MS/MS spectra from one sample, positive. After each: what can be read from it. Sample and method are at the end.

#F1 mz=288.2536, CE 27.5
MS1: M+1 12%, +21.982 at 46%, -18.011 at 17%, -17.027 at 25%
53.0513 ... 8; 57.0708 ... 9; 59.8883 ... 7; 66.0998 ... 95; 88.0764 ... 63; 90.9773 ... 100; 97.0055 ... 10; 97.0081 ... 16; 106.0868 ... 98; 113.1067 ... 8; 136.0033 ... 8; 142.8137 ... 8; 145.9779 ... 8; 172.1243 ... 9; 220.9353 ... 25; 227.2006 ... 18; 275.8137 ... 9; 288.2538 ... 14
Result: Tentative composition C16H34NO3+. The call may need more than this one scan. Much of the strong signal is not assigned to this ion. tR 1.8 min.

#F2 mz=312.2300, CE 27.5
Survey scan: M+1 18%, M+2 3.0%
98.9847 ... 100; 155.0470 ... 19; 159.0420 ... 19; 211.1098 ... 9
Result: Likely formula C14H31O4P ([M+NH4]+, ion C14H35NO4P+). Likely class: Organic phosphoric acids and derivatives. (p = 0.71). tR 1.8 min.
Assigned peaks: m/z 98.9847 H4O4P+; m/z 155.0470 C4H12O4P+ loss of C10H23N; m/z 211.1098 C8H20O4P+ loss of C6H15N
Candidates for C14H31O4P [M+NH4]+, with the chance of each: 0.11 dibutyl hexyl phosphate, CCCCCCOP(=O)(OCCCC)OCCCC; 0.04 butyl ethyl octyl phosphate, CCCCCCCCOP(=O)(OCC)OCCCC; 0.85 something else

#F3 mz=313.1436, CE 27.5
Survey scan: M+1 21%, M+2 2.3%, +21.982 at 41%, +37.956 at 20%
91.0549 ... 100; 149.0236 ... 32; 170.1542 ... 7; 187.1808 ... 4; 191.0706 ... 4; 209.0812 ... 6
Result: [M+H]+ of C19H20O4; probably Benzyl butyl phthalate, CCCCOC(=O)c1ccccc1C(=O)OCc1ccccc1 or a near isomer. Likely class: Benzene and substituted derivatives. (p = 0.82). tR 1.7 min.
Assigned peaks: m/z 91.0549 C7H7+; m/z 149.0236 C8H5O3+ loss of C11H16O; m/z 191.0706 C11H11O3+ loss of C8H10O; m/z 209.0812 C11H13O4+ loss of C8H8
Candidates for C19H20O4 [M+H]+, with the chance of each: 0.82 Benzyl butyl phthalate, CCCCOC(=O)c1ccccc1C(=O)OCc1ccccc1; 0.18 something else

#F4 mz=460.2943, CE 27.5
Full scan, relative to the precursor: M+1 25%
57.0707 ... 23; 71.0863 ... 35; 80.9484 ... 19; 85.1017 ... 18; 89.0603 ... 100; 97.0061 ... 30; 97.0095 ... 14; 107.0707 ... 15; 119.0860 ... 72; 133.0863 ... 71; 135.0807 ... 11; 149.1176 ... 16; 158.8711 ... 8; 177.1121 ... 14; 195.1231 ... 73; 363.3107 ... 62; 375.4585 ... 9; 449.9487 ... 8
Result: Tentative composition C20H46NO8S+. (p = 0.58). tR 1.8 min.
Assigned peaks: m/z 57.0707 C4H9+; m/z 71.0863 C5H11+; m/z 85.1017 C6H13+; m/z 89.0603 C4H9O2+; m/z 107.0707 C4H11O3+; m/z 119.0860 C9H11+; m/z 133.0863 C6H13O3+; m/z 135.0807 C9H11O+; m/z 149.1176 C7H17O3+; m/z 177.1121 C8H17O4+; m/z 195.1231 C8H19O5+; m/z 363.3107 C20H43O5+ loss of H3NO3S
Candidates for C20H42O8S [M+NH4]+, with the chance of each: 0.44 CCCCCCCCCCCCOCCOCCOCCOCCOS(=O)(=O)O; 0.56 something else

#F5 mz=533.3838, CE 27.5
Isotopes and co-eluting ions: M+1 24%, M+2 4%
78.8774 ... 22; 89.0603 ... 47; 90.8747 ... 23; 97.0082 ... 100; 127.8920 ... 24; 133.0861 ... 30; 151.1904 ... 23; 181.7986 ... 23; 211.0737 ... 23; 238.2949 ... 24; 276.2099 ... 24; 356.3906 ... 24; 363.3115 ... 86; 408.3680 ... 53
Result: By mass alone: 133.0861 C6H13O3+, 89.0603 C4H9O2+. No formula scored well. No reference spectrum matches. tR 1.8 min.

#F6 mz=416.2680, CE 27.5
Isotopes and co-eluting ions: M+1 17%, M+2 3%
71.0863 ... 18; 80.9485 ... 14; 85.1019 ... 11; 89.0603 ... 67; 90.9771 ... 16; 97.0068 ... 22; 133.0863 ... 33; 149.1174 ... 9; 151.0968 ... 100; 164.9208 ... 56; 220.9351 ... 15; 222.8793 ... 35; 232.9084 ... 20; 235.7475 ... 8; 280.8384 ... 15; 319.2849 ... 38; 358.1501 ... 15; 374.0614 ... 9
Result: [M+NH4]+ of C18H38O7S; a weak lead is 2-[2-(2-dodecoxyethoxy)ethoxy]ethyl hydrogen sulfate, CCCCCCCCCCCCOCCOCCOCCOS(=O)(=O)O or something close to it. Likely class: Organic sulfuric acids and derivatives. (p = 0.63). tR 1.8 min.
Assigned peaks: m/z 71.0863 C5H11+; m/z 85.1019 C6H13+; m/z 89.0603 C4H9O2+; m/z 133.0863 C6H13O3+; m/z 149.1174 C7H17O3+; m/z 151.0968 C6H15O4+; m/z 319.2849 C18H39O4+ loss of H3NO3S
Candidates for C18H38O7S [M+NH4]+, with the chance of each: 0.63 2-[2-(2-dodecoxyethoxy)ethoxy]ethyl hydrogen sulfate, CCCCCCCCCCCCOCCOCCOCCOS(=O)(=O)O; 0.37 something else

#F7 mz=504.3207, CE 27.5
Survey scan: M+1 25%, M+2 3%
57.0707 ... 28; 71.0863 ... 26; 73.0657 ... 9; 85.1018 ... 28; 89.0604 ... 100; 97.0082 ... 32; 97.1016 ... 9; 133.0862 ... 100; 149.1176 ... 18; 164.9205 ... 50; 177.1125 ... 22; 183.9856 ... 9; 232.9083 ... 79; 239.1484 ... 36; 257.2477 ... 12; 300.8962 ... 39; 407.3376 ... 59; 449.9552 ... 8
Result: [M+NH4]+ of C22H46O9S; a weak lead is C12-alkyl-5-ethoxy-sulfate, CCCCCCCCCCCCOCCOCCOCCOCCOCCOS(=O)(=O)O or something close to it. (p = 0.53). tR 1.8 min.
Assigned peaks: m/z 57.0707 C4H9+; m/z 71.0863 C5H11+; m/z 73.0657 C4H9O+; m/z 85.1018 C6H13+; m/z 89.0604 C4H9O2+; m/z 97.1016 C7H13+; m/z 133.0862 C6H13O3+; m/z 149.1176 C7H17O3+; m/z 177.1125 C8H17O4+; m/z 257.2477 C16H33O2+; m/z 407.3376 C22H47O6+ loss of H3NO3S
Candidates for C22H46O9S [M+NH4]+, with the chance of each: 0.53 C12-alkyl-5-ethoxy-sulfate, CCCCCCCCCCCCOCCOCCOCCOCCOCCOS(=O)(=O)O; 0.47 something else

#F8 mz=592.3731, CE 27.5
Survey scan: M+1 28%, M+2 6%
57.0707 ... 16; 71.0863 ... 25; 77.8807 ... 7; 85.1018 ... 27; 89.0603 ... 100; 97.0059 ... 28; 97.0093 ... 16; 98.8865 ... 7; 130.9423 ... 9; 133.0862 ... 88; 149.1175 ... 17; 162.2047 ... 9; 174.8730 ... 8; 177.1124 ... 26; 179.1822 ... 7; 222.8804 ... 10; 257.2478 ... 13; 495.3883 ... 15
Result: [M+NH4]+ of C26H54O11S; a weak lead is CCCCCCCCCCCCOCCOCCOCCOCCOCCOCCOCCOS(=O)(=O)O or something close to it. Likely class: Organic sulfuric acids and derivatives. (p = 0.59). tR 1.8 min.
Assigned peaks: m/z 57.0707 C4H9+; m/z 71.0863 C5H11+; m/z 85.1018 C6H13+; m/z 89.0603 C4H9O2+; m/z 133.0862 C6H13O3+; m/z 149.1175 C7H17O3+; m/z 177.1124 C8H17O4+; m/z 257.2478 C16H33O2+
Candidates for C26H54O11S [M+NH4]+, with the chance of each: 0.59 CCCCCCCCCCCCOCCOCCOCCOCCOCCOCCOCCOS(=O)(=O)O; 0.41 something else

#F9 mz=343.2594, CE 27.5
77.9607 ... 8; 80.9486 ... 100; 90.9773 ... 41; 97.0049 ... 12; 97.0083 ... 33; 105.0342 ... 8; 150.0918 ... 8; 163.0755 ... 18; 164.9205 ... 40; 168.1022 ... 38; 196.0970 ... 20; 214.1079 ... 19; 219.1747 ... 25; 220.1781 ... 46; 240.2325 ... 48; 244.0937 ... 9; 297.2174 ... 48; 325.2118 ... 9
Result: Tentative composition C18H35N2O4+. The call may need more than this one scan. The spectrum may be mixed. tR 1.8 min.

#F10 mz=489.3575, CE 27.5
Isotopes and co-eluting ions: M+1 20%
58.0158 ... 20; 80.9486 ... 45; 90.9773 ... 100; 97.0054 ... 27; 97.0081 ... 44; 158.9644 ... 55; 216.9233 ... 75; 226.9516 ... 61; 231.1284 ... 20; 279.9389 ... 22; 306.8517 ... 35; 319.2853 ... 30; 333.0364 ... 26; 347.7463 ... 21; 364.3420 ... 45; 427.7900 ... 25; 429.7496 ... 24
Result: Tentative composition C30H49O5+. The call may need more than this one scan. Much of the strong signal is not assigned to this ion. tR 1.8 min.

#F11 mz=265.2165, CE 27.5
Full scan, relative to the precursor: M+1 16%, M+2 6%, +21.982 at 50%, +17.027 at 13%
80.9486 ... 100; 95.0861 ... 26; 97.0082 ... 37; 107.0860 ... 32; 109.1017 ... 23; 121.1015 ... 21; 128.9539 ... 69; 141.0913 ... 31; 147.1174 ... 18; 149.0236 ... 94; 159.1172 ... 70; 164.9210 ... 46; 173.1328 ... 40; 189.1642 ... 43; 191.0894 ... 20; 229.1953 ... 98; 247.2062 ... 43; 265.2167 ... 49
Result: Composition C17H29O2+; not identified further. tR 1.7 min.

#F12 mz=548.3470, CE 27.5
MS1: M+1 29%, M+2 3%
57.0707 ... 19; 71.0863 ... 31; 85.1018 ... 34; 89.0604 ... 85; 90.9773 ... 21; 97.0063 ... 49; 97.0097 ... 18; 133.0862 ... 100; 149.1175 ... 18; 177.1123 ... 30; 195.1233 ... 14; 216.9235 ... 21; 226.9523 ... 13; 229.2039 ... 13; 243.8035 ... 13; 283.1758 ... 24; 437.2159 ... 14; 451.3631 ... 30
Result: [M+NH4]+ of C24H50O10S; a weak lead is CCCCCCCCCCCCOCCOCCOCCOCCOCCOCCOS(=O)(=O)O or something close to it. Likely class: Organic sulfuric acids and derivatives. A better scan would help confirm this. (p = 0.59). tR 1.8 min.
Assigned peaks: m/z 57.0707 C4H9+; m/z 71.0863 C5H11+; m/z 85.1018 C6H13+; m/z 89.0604 C4H9O2+; m/z 133.0862 C6H13O3+; m/z 149.1175 C7H17O3+; m/z 177.1123 C8H17O4+; m/z 195.1233 C8H19O5+; m/z 283.1758 C12H27O7+; m/z 451.3631 C24H51O7+ loss of H3NO3S
Candidates for C24H50O10S [M+NH4]+, with the chance of each: 0.59 CCCCCCCCCCCCOCCOCCOCCOCCOCCOCCOS(=O)(=O)O; 0.41 something else

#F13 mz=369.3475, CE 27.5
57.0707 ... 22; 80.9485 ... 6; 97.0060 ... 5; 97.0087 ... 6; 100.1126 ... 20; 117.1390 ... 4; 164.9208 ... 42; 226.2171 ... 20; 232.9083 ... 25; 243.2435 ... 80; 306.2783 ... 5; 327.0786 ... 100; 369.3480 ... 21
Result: Tentative composition C22H45N2O2+. Much of the strong signal is not assigned to this ion. The spectrum may be mixed. tR 1.7 min.

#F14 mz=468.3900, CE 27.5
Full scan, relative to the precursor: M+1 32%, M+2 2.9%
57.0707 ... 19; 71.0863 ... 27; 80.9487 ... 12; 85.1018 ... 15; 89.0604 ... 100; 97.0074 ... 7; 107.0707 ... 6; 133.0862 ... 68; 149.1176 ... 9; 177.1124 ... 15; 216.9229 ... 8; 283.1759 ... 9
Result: [M+NH4]+ of C24H50O7; a weak lead is Hexaethylene glycol monododecyl ether, CCCCCCCCCCCCOCCOCCOCCOCCOCCOCCO or something close to it. Likely class: Organooxygen compounds. (p = 0.52). tR 1.8 min.
Assigned peaks: m/z 57.0707 C4H9+; m/z 71.0863 C5H11+; m/z 85.1018 C6H13+; m/z 107.0707 C4H11O3+; m/z 149.1176 C7H17O3+; m/z 283.1759 C12H27O7+ loss of C12H27N
Candidates for C24H50O7 [M+NH4]+, with the chance of each: 0.33 Hexaethylene glycol monododecyl ether, CCCCCCCCCCCCOCCOCCOCCOCCOCCOCCO; 0.67 something else

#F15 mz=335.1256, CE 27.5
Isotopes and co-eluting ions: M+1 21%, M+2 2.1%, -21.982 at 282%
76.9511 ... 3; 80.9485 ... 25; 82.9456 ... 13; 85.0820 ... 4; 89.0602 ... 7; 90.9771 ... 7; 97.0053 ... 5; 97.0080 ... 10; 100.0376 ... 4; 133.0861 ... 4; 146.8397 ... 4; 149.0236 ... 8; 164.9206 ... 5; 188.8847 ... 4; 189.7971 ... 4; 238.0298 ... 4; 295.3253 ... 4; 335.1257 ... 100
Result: Composition C19H20NaO4+; not identified further. This ion alone may not settle the call. tR 1.8 min.

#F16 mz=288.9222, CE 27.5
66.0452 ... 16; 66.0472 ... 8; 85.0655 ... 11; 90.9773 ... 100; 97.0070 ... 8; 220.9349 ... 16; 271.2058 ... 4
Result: Likely inorganic or metal-containing ion. A better scan would help confirm this. (p = 0.78) The spectrum may be mixed. tR 1.7 min.

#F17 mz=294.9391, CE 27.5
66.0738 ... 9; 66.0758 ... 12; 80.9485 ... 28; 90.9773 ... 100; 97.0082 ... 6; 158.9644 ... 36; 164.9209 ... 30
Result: Likely inorganic or metal-containing ion. (p = 0.80) The spectrum may be mixed. tR 1.8 min.

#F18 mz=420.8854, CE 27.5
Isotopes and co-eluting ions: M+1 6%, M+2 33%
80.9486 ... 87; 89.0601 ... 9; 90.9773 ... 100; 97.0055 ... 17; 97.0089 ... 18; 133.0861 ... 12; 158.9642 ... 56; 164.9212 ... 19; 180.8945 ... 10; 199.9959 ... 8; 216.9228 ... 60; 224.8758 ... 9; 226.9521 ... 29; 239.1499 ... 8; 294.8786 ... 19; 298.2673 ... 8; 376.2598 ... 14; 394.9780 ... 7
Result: Likely inorganic or metal-containing ion. (p = 0.80). tR 1.7 min.

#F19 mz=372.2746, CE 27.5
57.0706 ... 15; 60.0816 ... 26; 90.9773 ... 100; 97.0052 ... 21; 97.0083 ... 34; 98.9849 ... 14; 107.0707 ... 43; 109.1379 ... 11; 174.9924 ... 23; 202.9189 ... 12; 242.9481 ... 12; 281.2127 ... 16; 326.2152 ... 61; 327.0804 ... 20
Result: By mass alone: 107.0707 C4H11O3+. No formula scored well. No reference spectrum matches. The spectrum may be mixed. tR 1.7 min.

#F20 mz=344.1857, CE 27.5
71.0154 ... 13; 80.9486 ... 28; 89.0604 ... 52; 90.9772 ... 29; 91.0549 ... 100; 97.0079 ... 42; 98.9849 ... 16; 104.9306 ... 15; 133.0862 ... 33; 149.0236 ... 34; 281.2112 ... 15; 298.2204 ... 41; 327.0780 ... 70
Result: Tentative composition C20H26NO4+. A better scan would help confirm this. Much of the strong signal is not assigned to this ion. The spectrum may be mixed. tR 1.7 min.

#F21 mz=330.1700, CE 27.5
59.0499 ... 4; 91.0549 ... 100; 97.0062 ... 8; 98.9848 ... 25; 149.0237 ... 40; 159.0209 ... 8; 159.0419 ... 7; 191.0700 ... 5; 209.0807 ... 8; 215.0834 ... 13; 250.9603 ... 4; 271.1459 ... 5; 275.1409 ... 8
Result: [M+NH4]+ of C19H20O4; a weak lead is Benzyl butyl phthalate, CCCCOC(=O)c1ccccc1C(=O)OCc1ccccc1 or something close to it. This ion alone may not settle the call. (p = 0.55) The spectrum may be mixed. tR 1.7 min.
Assigned peaks: m/z 59.0499 C3H7O+; m/z 91.0549 C7H7+; m/z 149.0237 C8H5O3+ loss of C11H19NO; m/z 191.0700 C11H11O3+ loss of C8H13NO; m/z 209.0807 C11H13O4+ loss of C8H11N

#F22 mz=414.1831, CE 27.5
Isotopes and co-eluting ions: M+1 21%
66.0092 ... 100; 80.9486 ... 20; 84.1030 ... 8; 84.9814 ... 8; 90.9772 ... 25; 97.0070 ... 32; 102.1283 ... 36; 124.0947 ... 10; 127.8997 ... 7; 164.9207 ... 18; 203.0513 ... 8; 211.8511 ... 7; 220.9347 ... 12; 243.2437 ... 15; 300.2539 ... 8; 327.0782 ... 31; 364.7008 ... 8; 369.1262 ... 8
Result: By mass alone: 102.1283 C6H16N+. No formula scored well. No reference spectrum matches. tR 1.7 min.

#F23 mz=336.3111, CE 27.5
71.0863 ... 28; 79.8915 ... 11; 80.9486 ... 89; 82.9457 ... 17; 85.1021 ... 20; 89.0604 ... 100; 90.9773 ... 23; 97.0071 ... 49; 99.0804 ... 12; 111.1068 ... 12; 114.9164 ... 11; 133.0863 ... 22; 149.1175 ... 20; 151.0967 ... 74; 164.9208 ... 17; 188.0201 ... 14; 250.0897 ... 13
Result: [M+NH4]+ of C18H38O4; a weak lead is Triethylene Glycol Monododecyl Ether, CCCCCCCCCCCCOCCOCCOCCO or something close to it. Likely class: Organooxygen compounds. (p = 0.68) The spectrum may be mixed. tR 1.8 min.
Assigned peaks: m/z 71.0863 C5H11+; m/z 85.1021 C6H13+; m/z 99.0804 C6H11O+; m/z 149.1175 C7H17O3+ loss of C11H25NO; m/z 151.0967 C6H15O4+ loss of C12H27N
Candidates for C18H38O4 [M+NH4]+, with the chance of each: 0.68 Triethylene Glycol Monododecyl Ether, CCCCCCCCCCCCOCCOCCOCCO; 0.05 2-[2-(2-dodecan-3-yloxyethoxy)ethoxy]ethanol, CCCCCCCCCC(CC)OCCOCCOCCO; 0.05 2-[2-(2-dodecan-2-yloxyethoxy)ethoxy]ethanol, CCCCCCCCCCC(C)OCCOCCOCCO; 0.22 something else

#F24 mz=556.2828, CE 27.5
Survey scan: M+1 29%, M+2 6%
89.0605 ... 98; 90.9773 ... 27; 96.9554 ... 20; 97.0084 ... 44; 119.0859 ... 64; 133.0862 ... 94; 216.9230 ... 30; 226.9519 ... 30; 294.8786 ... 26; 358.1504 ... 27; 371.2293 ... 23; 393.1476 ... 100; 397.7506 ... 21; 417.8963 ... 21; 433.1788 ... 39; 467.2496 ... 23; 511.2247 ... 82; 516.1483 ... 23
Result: Precursor loses C2H7N to 511.2247. By mass alone: 133.0862 C6H13O3+, 119.0859 C9H11+. No formula scored well. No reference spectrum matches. tR 1.7 min.

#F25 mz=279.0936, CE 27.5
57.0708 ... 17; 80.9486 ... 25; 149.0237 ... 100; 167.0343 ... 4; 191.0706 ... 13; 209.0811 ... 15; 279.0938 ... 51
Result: Tentative composition C18H16OP+. The call may need more than this one scan. Much of the strong signal is not assigned to this ion. The spectrum may be mixed. tR 1.7 min.

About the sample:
Species: Homo sapiens
MS platform: Thermo Q Exactive Orbitrap
Study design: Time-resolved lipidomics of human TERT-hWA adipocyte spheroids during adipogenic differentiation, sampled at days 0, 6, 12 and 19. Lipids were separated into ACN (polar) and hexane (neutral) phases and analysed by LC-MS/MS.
Material: Adipocyte spheroids
Strain: TERT-hWA
Method: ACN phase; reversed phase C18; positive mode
Extract: ACN phase
Time: day 0
Treatment: adipogenic differentiation cocktail
Project: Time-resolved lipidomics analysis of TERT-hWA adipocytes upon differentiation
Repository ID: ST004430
